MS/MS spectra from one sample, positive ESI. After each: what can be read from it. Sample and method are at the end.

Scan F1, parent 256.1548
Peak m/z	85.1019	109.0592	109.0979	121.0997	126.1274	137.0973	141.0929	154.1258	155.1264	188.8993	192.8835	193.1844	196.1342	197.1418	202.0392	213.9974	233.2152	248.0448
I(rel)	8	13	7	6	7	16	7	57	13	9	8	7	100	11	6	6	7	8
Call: Tentative composition C13H22NO4+. (p = 0.80). It comes off at 3.0 min.
Annotated peaks: 85.1019 = C6H13+; 126.1274 = C8H16N+; 137.0973 = C9H13O+; 196.1342 = C11H18NO2+

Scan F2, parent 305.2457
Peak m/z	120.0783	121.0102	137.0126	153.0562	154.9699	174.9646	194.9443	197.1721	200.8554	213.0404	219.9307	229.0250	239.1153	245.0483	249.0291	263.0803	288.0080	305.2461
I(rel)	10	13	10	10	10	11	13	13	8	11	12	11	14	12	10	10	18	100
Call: Composition C18H34NaO2+; not identified further. Another ion of the same compound would help confirm this. Much of the strong signal is not assigned to this ion. It comes off at 1.1 min.

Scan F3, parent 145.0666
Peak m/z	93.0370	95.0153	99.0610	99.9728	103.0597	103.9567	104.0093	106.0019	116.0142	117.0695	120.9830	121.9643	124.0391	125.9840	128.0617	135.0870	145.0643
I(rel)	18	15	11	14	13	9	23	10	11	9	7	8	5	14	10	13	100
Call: Neutral losses: CH2O2 to 99.0610. It comes off at 4.1 min.

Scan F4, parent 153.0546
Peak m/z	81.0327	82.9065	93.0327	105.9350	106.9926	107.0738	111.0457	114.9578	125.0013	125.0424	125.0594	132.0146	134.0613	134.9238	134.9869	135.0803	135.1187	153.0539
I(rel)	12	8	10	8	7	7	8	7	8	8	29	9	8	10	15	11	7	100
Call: Tentative composition C8H9O3+. It comes off at 1.1 min.

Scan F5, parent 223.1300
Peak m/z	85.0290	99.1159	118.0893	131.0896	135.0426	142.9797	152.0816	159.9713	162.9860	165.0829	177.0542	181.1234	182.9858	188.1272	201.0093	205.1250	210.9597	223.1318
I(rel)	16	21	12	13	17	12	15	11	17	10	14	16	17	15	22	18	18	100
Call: By mass alone: 152.0816 C7H10N3O+, 85.0290 C4H5O2+. It comes off at 2.7 min.

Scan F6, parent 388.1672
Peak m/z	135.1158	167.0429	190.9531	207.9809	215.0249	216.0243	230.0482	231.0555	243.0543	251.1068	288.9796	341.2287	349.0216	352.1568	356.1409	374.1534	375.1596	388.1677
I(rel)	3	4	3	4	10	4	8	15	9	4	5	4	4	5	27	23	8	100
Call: Neutral losses: CH4O to 356.1409. It comes off at 3.3 min.

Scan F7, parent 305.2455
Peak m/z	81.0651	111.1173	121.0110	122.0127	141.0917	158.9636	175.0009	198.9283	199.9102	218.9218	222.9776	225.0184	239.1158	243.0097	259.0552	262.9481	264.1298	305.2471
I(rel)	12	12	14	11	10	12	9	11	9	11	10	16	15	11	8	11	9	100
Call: By mass alone: 141.0917 C8H13O2+, 111.1173 C8H15+. It comes off at 0.5 min.

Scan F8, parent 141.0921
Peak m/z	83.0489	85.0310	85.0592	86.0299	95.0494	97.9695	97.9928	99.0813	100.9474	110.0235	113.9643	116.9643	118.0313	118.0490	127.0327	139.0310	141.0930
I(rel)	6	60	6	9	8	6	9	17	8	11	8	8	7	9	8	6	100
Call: Neutral losses: C2H2O to 99.0813, C2H6O to 95.0494. By mass alone: 99.0813 C6H11O+. It comes off at 2.6 min.

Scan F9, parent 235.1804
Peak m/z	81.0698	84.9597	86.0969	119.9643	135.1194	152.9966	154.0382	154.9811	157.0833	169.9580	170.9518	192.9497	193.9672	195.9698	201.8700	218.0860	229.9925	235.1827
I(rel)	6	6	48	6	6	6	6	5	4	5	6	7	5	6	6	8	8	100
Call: Likely formula C14H22N2O ([M+H]+, ion C14H23N2O+). It comes off at 2.0 min.

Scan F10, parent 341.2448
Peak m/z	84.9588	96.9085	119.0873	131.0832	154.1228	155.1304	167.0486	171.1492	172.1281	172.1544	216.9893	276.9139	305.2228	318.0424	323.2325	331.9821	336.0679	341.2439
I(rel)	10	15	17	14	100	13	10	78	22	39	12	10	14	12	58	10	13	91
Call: Ranked ion formulas (unconfirmed): C18H33N2O4+, score 0.40. It comes off at 3.3 min.

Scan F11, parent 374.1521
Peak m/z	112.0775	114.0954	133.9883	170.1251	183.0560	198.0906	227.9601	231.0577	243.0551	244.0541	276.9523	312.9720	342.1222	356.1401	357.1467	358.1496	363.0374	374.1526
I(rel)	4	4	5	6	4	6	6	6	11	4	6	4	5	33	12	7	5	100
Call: Tentative composition C19H21FN3O4+. It comes off at 3.8 min.

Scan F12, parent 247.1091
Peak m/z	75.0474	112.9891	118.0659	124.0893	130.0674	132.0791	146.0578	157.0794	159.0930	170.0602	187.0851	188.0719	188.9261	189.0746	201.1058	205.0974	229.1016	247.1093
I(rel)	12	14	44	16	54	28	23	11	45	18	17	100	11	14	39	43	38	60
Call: Tentative composition C13H15N2O3+. Another ion of the same compound would help confirm this. It comes off at 2.5 min.

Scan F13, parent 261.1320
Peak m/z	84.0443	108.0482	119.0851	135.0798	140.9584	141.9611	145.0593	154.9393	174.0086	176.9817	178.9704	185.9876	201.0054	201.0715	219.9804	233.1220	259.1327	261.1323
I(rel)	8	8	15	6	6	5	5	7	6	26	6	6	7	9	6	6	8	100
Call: By mass alone: 119.0851 C9H11+, 84.0443 C4H6NO+. Possible markers: 84.0443 (glutamate or glutamine fragment). It comes off at 1.5 min.

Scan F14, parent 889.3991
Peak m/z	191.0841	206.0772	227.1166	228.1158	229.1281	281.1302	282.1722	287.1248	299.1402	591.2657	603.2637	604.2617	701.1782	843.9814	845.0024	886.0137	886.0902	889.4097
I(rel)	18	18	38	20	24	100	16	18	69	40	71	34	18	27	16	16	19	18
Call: Tentative composition C45H57N6O13+. (p = 0.55). It comes off at 5.2 min.
Annotated peaks: 206.0772 = C6H12N3O5+; 228.1158 = C15H16O2+•; 281.1302 = C17H17N2O2+; 299.1402 = C17H19N2O3+; 604.2617 = C28H38N5O10+; 889.4097 = C45H57N6O13+ (precursor)

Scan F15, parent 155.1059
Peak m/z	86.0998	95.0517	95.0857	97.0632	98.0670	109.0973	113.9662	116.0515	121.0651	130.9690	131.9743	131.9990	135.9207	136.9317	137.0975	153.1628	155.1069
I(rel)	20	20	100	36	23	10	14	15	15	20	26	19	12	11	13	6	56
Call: Neutral losses: C2H4O2 to 95.0857. By mass alone: 95.0857 C7H11+. It comes off at 1.8 min.

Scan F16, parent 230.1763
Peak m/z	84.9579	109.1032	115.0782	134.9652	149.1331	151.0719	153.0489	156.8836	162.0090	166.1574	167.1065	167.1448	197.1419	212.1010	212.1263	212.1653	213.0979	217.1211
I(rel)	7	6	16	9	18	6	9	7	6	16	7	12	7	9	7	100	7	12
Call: Tentative composition C12H24NO3+. (p = 0.84). It comes off at 3.9 min.
Annotated peaks: 149.1331 = C11H17+; 167.1065 = C10H15O2+; 212.1653 = C12H22NO2+

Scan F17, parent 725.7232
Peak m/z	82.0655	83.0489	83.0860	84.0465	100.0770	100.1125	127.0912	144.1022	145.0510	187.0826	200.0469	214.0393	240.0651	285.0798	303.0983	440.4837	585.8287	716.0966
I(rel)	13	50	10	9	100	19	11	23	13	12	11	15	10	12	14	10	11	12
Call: By mass alone: 100.1125 C6H14N+, 83.0860 C6H11+, 82.0655 C5H8N+. It comes off at 1.7 min.

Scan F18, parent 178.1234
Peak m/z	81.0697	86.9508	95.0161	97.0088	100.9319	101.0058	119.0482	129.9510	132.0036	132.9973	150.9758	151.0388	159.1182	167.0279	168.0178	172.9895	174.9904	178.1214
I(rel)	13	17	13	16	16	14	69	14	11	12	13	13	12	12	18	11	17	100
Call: By mass alone: 81.0697 C6H9+. It comes off at 1.4 min.

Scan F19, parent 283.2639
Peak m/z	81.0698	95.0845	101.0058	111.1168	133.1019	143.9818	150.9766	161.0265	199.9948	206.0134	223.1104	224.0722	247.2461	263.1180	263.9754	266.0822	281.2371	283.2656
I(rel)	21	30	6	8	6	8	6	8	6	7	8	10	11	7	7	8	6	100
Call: Tentative composition C18H35O2+. It comes off at 0.5 min.

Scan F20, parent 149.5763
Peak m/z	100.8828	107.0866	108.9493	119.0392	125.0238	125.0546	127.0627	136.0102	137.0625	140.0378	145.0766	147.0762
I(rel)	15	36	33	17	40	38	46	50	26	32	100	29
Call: No annotation. It comes off at 3.1 min.

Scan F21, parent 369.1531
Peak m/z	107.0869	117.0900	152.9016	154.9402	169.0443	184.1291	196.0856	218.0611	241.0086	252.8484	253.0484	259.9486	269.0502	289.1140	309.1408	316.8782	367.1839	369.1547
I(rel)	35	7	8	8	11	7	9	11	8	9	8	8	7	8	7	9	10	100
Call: Tentative composition C16H26NaO8+. A better scan would help confirm this. It comes off at 4.7 min.

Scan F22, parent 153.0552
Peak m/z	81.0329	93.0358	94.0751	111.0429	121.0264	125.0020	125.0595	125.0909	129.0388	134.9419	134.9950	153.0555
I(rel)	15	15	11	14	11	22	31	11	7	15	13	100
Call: Likely formula C8H8O3 ([M+H]+, ion C8H9O3+). It comes off at 0.6 min.

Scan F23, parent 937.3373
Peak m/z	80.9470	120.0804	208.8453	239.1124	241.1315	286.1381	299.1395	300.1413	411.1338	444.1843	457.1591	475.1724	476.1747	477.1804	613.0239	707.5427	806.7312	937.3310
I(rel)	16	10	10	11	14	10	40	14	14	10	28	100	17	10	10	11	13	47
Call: Likely formula C45H52N4O18 ([M+H]+, ion C45H53N4O18+). Likely class: Tetrapyrroles and derivatives. (p = 0.74). It comes off at 4.8 min.
Annotated peaks: 120.0804 = C8H10N+; 299.1395 = C17H19N2O3+; 613.0239 = C25H13N2O17+; 937.3310 = C45H53N4O18+ (precursor)
Ranked candidates for C45H52N4O18 [M+H]+: 22% Bilirubin diglucuronide, C=CC1=C(C)C(=Cc2[nH]c(Cc3[nH]c(C=C4NC(=O)C(C)=C4C=C)c(C)c3CCC(=O)OC3OC(C(=O)O)C(O)C(O)C3O)c(CCC(=O)OC3OC(C(=O)O)C(O)C(O)C3O)c2C)NC1=O; 8% C=CC1=C(C)C(=CC2=NC(Cc3[nH]c(C=C4NC(=O)C(C)=C4C=C)c(C)c3CCC(=O)OC3OC(C(=O)O)C(O)C(O)C3O)C(CCC(=O)OC3OC(C(=O)O)C(O)C(O)C3O)=C2C)NC1=O; 70% none of these

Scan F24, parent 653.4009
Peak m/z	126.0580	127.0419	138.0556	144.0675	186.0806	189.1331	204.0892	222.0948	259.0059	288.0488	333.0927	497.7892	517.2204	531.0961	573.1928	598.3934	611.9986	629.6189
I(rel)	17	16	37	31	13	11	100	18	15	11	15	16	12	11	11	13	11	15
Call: Tentative composition C34H57N2O10+. It comes off at 4.1 min.

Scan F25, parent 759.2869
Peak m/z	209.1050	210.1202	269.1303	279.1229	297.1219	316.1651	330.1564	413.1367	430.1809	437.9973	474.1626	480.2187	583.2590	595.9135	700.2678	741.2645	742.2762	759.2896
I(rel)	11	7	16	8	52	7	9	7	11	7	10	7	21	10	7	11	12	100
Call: Tentative composition C39H43N4O12+. Another ion of the same compound would help confirm this. (p = 0.57). It comes off at 4.7 min.
Annotated peaks: 209.1050 = C9H13N4O2+; 269.1303 = C16H17N2O2+; 279.1229 = C15H19O5+; 316.1651 = C17H22N3O3+; 330.1564 = C15H24NO7+; 413.1367 = C21H21N2O7+; 430.1809 = C30H24NO2+; 474.1626 = C20H28NO12+; 583.2590 = C33H35N4O6+; 700.2678 = C38H40N2O11+•; 759.2896 = C39H43N4O12+ (precursor)

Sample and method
Mass spectrometer: maXis 4G
This injection: run type: blank
Study: Nobel twin study blood plasma
MassIVE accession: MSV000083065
